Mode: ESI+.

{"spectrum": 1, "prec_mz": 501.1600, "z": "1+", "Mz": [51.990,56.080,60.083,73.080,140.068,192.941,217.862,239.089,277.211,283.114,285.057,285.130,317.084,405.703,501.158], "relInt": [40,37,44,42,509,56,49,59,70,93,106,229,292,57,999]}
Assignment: Likely formula C20H30O13 ([M+Na]+, ion C20H30NaO13+). A better scan would help confirm this. (p = 0.85). Retention time: 0.7 min.
Peaks:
239.089 C10H16NaO5+
283.114 C12H20NaO6+
285.057 C10H14NaO8+
285.130 C12H22NaO6+
317.084 C11H18NaO9+
501.158 C20H30NaO13+ precursor

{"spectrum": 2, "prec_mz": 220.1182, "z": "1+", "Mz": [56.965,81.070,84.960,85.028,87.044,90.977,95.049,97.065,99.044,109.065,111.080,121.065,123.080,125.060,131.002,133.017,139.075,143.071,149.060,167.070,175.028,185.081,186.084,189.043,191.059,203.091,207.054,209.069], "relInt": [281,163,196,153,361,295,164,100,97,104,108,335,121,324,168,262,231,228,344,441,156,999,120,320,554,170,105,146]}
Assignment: Likely formula C9H14O5 ([M+NH4]+, ion C9H18NO5+). A better scan would help confirm this. (p = 0.92). Retention time: 0.7 min.
Peaks:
81.070 C6H9+
85.028 C4H5O2+
87.044 C4H7O2+
95.049 C6H7O+
97.065 C6H9O+
99.044 C5H7O2+
109.065 C7H9O+
111.080 C7H11O+
121.065 C8H9O+ (loss of CH9NO4)
125.060 C7H9O2+ (loss of C2H9NO3)
139.075 C8H11O2+ (loss of CH7NO3)
143.071 C7H11O3+ (loss of C2H7NO2)
149.060 C9H9O2+ (loss of H9NO3)
167.070 C9H11O3+ (loss of 2 H2O + NH3)
185.081 C9H13O4+ (loss of H2O + NH3)
203.091 C9H15O5+ (loss of NH3)

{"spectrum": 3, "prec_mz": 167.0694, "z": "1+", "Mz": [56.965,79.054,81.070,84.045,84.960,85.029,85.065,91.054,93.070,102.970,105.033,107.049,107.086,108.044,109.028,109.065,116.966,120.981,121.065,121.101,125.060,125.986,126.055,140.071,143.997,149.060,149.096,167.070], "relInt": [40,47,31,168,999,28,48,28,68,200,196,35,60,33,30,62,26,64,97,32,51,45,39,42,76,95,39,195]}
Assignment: The ion is C9H11O3+. Much of the strong signal is not assigned to this ion. Retention time: 0.7 min.

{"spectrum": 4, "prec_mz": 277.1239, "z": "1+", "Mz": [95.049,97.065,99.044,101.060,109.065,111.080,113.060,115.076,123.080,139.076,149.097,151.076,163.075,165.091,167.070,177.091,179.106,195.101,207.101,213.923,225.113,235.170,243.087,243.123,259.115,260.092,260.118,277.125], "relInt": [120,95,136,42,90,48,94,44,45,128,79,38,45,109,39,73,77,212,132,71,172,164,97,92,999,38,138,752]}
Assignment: Tentative composition C10H22NaO7+. A better scan would help confirm this. (p = 0.62). Retention time: 0.7 min.
Peaks:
95.049 C6H7O+
97.065 C6H9O+
99.044 C5H7O2+
101.060 C5H9O2+
109.065 C7H9O+
111.080 C7H11O+
113.060 C6H9O2+
115.076 C6H11O2+
139.076 C8H11O2+
259.115 C10H20NaO6+ (loss of H2O)
277.125 C10H22NaO7+ precursor

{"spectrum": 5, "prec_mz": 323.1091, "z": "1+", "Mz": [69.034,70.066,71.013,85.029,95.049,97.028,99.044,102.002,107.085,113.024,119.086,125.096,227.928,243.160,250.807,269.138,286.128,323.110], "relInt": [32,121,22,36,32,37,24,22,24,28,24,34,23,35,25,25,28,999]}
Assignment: Low-mass fragments fit 119.086 C9H11+, 113.024 C5H5O3+, 107.085 C8H11+, 85.029 C4H5O2+, 71.013 C3H3O2+, 70.066 C4H8N+, 69.034 C4H5O+. Candidate ion formulas, none certain: C11H19N2O9+, score 0.21. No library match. Retention time: 0.7 min.

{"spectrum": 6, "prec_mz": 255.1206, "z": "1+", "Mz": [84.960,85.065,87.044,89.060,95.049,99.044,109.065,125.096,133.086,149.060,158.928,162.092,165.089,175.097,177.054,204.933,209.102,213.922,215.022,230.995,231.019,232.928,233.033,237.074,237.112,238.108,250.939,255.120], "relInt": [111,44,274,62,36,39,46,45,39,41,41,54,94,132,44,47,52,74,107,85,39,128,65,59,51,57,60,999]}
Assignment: Tentative composition C11H20NaO5+. A better scan would help confirm this. Retention time: 0.7 min.

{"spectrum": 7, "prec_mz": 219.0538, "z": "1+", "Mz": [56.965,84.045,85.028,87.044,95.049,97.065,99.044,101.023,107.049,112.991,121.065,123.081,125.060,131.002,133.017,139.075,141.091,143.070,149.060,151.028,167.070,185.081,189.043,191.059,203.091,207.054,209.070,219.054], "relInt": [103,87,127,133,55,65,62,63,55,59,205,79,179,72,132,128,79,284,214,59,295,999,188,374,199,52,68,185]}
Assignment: Reads as calcium adduct ion (CaC7H15O5+). A better scan would help confirm this. (p = 0.95). Retention time: 0.7 min.

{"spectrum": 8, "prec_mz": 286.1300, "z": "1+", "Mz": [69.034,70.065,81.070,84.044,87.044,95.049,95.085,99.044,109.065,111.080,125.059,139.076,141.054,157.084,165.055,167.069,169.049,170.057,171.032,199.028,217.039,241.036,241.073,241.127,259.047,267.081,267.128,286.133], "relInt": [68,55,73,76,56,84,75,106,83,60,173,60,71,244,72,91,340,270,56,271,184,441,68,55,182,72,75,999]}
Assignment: Tentative composition C13H20NO6+. The call may need more than this one scan. (p = 0.57). Retention time: 0.7 min.
Peaks:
69.034 C4H5O+
70.065 C4H8N+
81.070 C6H9+
84.044 C4H6NO+
87.044 C4H7O2+
95.049 C6H7O+
95.085 C7H11+
99.044 C5H7O2+
109.065 C7H9O+
111.080 C7H11O+
125.059 C7H9O2+
139.076 C8H11O2+
141.054 C7H9O3+
165.055 C9H9O3+
169.049 C8H9O4+
170.057 C8H10O4+•
Candidates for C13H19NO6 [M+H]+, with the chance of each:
0.14 NCc1ccccc1OC1OC(CO)C(O)C(O)C1O
0.86 none of these

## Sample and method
Sample origin: Homo sapiens
Acquired on: Q Exactive
Extract: ethanol-water (9:1)
Time: day 4
Method: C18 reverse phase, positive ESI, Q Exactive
Material: arm skin swab
